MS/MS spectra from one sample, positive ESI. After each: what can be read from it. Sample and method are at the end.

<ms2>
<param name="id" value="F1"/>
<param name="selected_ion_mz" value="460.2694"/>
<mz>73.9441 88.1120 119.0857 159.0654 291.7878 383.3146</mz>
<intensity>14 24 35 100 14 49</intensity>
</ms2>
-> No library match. No formula scored well. Fragments with one fitting formula: 159.0654 C7H11O4+, 119.0857 C9H11+, 88.1120 C5H14N+. The spectrum may be mixed. RT 1318 s. CE 30.

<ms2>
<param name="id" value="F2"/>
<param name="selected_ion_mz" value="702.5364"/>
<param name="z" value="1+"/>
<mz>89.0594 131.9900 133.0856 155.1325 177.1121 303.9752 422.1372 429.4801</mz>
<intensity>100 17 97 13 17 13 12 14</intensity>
<ann>"C4H9O2+" "" "C6H13O3+" "" "C8H17O4+" "" "" ""</ann>
</ms2>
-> Likely formula C35H72O12 ([M+NH4]+, ion C35H76NO12+). Likely class: Organooxygen compounds. RT 1319 s. CE 30.
Possible structures for C35H72O12 [M+NH4]+ (probability): CCCCCCCCCCCCCOCCOCCOCCOCCOCCOCCOCCOCCOCCOCCOCCO, p=46%; CC(C)CCCCCCCCCCOCCOCCOCCOCCOCCOCCOCCOCCOCCOCCOCCO, p=4%; other, p=50%

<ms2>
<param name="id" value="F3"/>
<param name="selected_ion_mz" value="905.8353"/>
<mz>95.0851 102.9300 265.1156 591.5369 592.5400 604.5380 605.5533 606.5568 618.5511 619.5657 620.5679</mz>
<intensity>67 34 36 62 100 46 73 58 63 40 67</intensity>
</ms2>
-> Ion formula probably C57H110NO6+. What was isolated is the M+1 isotope of that ion. RT 1319 s. CE 30.

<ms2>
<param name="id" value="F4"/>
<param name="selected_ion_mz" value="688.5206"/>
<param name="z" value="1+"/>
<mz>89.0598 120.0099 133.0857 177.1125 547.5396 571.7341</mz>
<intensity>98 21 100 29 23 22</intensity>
<ann>"C4H9O2+" "" "C6H13O3+" "C8H17O4+" "" ""</ann>
</ms2>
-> [M+NH4]+ of C34H70O12; a weak lead is CCCCCCCCCCCCOCCOCCOCCOCCOCCOCCOCCOCCOCCOCCOCCO or something close to it. Likely class: Organooxygen compounds. RT 1319 s. CE 30.
Possible structures for C34H70O12 [M+NH4]+ (probability): CCCCCCCCCCCCOCCOCCOCCOCCOCCOCCOCCOCCOCCOCCOCCO, p=67%; other, p=33%

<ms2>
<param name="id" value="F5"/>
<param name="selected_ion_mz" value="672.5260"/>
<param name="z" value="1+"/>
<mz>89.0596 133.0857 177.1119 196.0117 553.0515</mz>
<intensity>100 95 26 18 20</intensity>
<ann>"C4H9O2+" "C6H13O3+" "C8H17O4+" "" ""</ann>
</ms2>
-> Likely formula C34H70O11 ([M+NH4]+, ion C34H74NO11+). RT 1319 s. CE 30.
Possible structures for C34H70O11 [M+NH4]+ (probability): CCCCCCCCCCCCCCOCCOCCOCCOCCOCCOCCOCCOCCOCCOCCO, p=18%; CCCCCCCOCCOCCOCCOCCOCCOCCOCCOCCOCCOCCOCCCCCCC, p=4%; CCCCCCCCOCCOCCOCCOCCOCCOCCOCCOCCOCCOCCOCCCCCC, p=4%; other, p=74%

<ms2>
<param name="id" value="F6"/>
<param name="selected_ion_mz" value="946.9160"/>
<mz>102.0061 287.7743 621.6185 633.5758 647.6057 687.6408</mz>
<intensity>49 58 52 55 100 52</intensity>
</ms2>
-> Ion formula probably C61H120NO5+. A better scan would help confirm this. Some main peaks are unassigned, so the spectrum may be mixed. The spectrum may be mixed. RT 1319 s. CE 30.

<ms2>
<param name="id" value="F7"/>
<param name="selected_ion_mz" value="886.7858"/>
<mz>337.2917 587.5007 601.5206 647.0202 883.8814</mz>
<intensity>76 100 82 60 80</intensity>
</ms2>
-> Composition C56H104NO6+; not identified further. RT 1319 s. CE 30.

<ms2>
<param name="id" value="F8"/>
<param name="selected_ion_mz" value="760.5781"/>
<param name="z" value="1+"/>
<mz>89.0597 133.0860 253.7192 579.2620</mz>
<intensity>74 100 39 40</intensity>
<ann>"C4H9O2+" "C6H13O3+" "" ""</ann>
</ms2>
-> Likely formula C38H78O13 ([M+NH4]+, ion C38H82NO13+). RT 1320 s. CE 30.
Possible structures for C38H78O13 [M+NH4]+ (probability): CCCCCCCCCCCCCCOCCOCCOCCOCCOCCOCCOCCOCCOCCOCCOCCOCCO, p=18%; CCCCCCCCOCCOCCOCCOCCOCCOCCOCCOCCOCCOCCOCCOCCOCCCCCC, p=5%; CCCCCCCOCCOCCOCCOCCOCCOCCOCCOCCOCCOCCOCCOCCOCCCCCCC, p=5%; other, p=72%

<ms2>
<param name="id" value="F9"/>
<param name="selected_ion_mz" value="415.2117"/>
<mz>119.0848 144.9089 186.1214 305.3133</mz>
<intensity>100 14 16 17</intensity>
<ann>"C9H11+" "" "" ""</ann>
</ms2>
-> Ion formula probably C24H31O6+. RT 1320 s. CE 30.
Possible structures for C24H30O6 [M+H]+ (probability): Dimethyldibenzylidene sorbitol, Cc1ccc(C2OC3COC(c4ccc(C)c(C)c4)OC3C(C(O)CO)O2)cc1C, p=18%; CCc1ccc(C2OC3COC(c4ccc(CC)cc4)OC3C(C(O)CO)O2)cc1, p=3%; other, p=79%

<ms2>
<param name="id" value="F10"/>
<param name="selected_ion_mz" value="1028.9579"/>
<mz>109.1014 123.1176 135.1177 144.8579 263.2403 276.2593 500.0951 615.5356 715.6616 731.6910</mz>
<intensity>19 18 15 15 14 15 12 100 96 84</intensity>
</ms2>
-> Composition C66H126NO6+; not identified further. RT 1320 s. CE 30.

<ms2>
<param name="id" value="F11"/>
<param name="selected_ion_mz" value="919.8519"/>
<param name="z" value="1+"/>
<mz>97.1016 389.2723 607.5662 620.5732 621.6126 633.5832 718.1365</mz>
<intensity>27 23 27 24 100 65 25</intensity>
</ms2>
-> Composition C58H112NO6+; not identified further. What was isolated is the M+1 isotope of that ion. RT 1320 s. CE 30.

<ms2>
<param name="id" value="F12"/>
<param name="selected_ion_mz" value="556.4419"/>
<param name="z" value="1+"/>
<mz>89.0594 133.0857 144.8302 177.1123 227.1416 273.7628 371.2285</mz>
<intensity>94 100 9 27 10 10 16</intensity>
<ann>"C4H9O2+" "C6H13O3+" "" "C8H17O4+" "" "" ""</ann>
</ms2>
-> [M+NH4]+ of C28H58O9; probably Octaethylene glycol monododecyl ether, CCCCCCCCCCCCOCCOCCOCCOCCOCCOCCOCCOCCO or a near isomer. Likely class: Organooxygen compounds. RT 1320 s. CE 30.
Possible structures for C28H58O9 [M+NH4]+ (probability): Octaethylene glycol monododecyl ether, CCCCCCCCCCCCOCCOCCOCCOCCOCCOCCOCCOCCO, p=74%; other, p=26%

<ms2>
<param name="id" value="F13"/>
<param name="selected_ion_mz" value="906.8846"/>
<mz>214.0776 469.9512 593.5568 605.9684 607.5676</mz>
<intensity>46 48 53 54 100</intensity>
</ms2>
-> Ion formula probably C58H116NO5+. A better scan would help confirm this. Some main peaks are unassigned, so the spectrum may be mixed. RT 1320 s. CE 30.

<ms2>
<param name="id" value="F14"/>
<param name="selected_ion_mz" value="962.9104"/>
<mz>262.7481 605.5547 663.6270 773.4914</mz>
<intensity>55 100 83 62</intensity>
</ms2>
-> Ion formula probably C61H120NO6+. RT 1321 s. CE 30.

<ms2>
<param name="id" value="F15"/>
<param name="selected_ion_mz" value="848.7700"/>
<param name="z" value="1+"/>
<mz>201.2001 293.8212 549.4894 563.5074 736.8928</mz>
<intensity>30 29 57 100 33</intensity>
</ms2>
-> Ion formula probably C53H102NO6+. RT 1321 s. CE 30.

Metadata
Sample origin: Caenorhabditis elegans
Mass spectrometer: Thermo Orbitrap ID-X Tribrid
Study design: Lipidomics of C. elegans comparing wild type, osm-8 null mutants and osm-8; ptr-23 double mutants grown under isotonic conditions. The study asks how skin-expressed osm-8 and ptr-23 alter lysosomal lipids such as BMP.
Run details: time: day 1 adult; genotype: wild type; method: positive mode lipidomics, C18; material: whole worms (day 1 adults); medium: NGM plates with OP50, 51 mM NaCl
Dataset: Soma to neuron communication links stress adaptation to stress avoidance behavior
